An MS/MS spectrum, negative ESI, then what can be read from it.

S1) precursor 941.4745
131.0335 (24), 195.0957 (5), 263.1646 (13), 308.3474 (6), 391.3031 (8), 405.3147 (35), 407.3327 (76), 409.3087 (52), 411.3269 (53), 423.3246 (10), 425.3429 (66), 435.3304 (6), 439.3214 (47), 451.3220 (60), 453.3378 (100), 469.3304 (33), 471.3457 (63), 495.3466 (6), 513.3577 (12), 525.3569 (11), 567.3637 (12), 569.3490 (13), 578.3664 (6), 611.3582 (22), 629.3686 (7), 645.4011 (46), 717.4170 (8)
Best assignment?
Tentatively CC1(C)CCC2(C(=O)OC3OC(CO)C(O)C(O)C3O)CCC3(C)C(=CCC4C5(C)CCC(OC6OC(C(=O)O)C(O)C(OC7OCC(O)C(O)C7O)C6O)C(C)(CO)C5CCC43C)C2C1 or a related isomer (C47H74O19, [M-H]-).
Peak formulas, by exact mass: 645.4011 C37H57O9- | 629.3686 C36H53O9- | 611.3582 C36H51O8- | 569.3490 C34H49O7- | 513.3577 C32H49O5- | 495.3466 C32H47O4- | 453.3378 C30H45O3- | 451.3220 C30H43O3- | 439.3214 C29H43O3- | 425.3429 C29H45O2- | 411.3269 C28H43O2- | 407.3327 C29H43O- | 263.1646 C16H23O3-
